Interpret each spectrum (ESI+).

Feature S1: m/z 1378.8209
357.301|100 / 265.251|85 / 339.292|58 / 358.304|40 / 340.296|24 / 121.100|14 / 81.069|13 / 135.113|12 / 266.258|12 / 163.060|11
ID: By mass alone: 135.113 C5H15N2O2+. No confident formula. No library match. Observed at 3.8 min.

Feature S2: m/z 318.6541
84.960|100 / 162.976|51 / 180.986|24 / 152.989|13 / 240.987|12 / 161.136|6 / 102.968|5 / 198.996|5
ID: Likely inorganic or metal-containing ion. Observed at 3.7 min.

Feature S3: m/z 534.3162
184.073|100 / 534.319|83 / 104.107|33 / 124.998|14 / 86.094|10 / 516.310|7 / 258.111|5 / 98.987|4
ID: Likely the lipid PC 18:2 (C26H48NO8P, [M+H]+). Observed at 3.2 min.
Peaks: 104.107 = C5H14NO+; 184.073 = C5H15NO4P+; 258.111 = C15H16NO3+; 534.319 = C26H49NO8P+ precursor

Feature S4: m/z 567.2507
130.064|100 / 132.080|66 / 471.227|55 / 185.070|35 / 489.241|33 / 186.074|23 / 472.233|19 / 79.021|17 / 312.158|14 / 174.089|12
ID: By mass alone: 132.080 C9H10N+, 130.064 C9H8N+. Commonly read as 130.064 (indole methylene), though other structures fit. No confident formula. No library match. Observed at 3.3 min.

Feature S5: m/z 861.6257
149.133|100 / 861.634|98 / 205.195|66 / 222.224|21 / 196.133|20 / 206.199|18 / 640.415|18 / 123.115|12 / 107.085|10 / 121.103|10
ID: By mass alone: 149.133 C11H17+, 107.085 C8H11+. No confident formula. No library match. Observed at 4.3 min.

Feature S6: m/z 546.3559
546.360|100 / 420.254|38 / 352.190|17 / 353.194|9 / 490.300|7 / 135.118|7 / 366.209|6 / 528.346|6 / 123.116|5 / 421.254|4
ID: Mass differences fit H2O to 528.346. By mass alone: 123.116 C9H15+. No confident formula. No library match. Observed at 4.7 min.

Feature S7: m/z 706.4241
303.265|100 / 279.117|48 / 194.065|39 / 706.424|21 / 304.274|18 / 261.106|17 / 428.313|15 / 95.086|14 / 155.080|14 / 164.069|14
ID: No confident formula. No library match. Observed at 4.0 min.

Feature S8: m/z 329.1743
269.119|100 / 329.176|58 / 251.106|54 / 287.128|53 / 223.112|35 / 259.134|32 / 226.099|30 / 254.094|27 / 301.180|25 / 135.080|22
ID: Mass differences fit CO to 301.180, C3H6 to 287.128. By mass alone: 135.080 C9H11O+. No confident formula. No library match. Observed at 3.6 min.

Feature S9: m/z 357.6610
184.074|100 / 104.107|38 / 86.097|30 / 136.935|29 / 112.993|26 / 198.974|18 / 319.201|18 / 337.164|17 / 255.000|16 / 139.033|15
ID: By mass alone: 104.107 C5H14NO+. Commonly read as 104.107 (choline), though other structures fit. No confident formula. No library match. Observed at 3.7 min.

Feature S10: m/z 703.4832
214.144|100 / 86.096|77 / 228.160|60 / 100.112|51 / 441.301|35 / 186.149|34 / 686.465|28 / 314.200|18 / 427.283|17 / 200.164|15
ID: By mass alone: 100.112 C6H14N+, 86.096 C5H12N+. Commonly read as 86.096 (leucine or isoleucine immonium), though other structures fit. No confident formula. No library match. Observed at 4.3 min.

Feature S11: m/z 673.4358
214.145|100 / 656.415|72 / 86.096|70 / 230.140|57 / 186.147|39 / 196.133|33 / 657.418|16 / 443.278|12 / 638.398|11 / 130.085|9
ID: Likely formula C33H57N3O10 ([M+NH4]+, ion C33H61N4O10+). Observed at 3.8 min.
Ranked candidates for C33H57N3O10 [M+NH4]+: CC(C)C1OC(=O)C(C(C)C)N(C)C(=O)C(C(C)C)OC(=O)C(C(C)C)N(C)C(=O)C(C(C)(C)O)OC(=O)C(C(C)C)N(C)C1=O (in silico), p=0.07; CC(C)C1OC(=O)C(C(C)C)N(C)C(=O)C(C(C)C)OC(=O)C(C(C)C)N(C)C(=O)C(C(C)CO)OC(=O)C(C(C)C)N(C)C1=O (in silico), p=0.06; CC(C)C1OC(=O)C(C(C)C)N(C)C(=O)C(C(C)C)OC(=O)C(C(C)CO)N(C)C(=O)C(C(C)C)OC(=O)C(C(C)C)N(C)C1=O (in silico), p=0.05; none of these, p=0.82
Peaks: 86.096 = C5H12N+; 196.133 = C11H18NO2+; 230.140 = C14H18N2O+•; 638.398 = C33H56N3O9+

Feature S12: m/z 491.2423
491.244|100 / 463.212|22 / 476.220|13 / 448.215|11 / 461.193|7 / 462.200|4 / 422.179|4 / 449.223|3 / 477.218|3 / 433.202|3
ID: Best ion formula, uncertain: C30H35O6+. This scan alone may not settle the call. Observed at 4.5 min.

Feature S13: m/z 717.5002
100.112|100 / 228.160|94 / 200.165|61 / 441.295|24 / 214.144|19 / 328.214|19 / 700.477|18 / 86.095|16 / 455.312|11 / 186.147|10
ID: Mass differences fit NH3 to 700.477. By mass alone: 100.112 C6H14N+. No confident formula. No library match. Observed at 4.4 min.

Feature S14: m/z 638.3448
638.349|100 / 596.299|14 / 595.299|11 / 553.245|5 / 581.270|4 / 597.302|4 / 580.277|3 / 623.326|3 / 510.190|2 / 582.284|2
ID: Best ion formula, uncertain: C40H48NO6+. Another ion of the same compound would help confirm this. Observed at 4.8 min.

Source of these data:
Acquired on: Maxis II HD Bruker q-TOF
This injection: run type: standard
Data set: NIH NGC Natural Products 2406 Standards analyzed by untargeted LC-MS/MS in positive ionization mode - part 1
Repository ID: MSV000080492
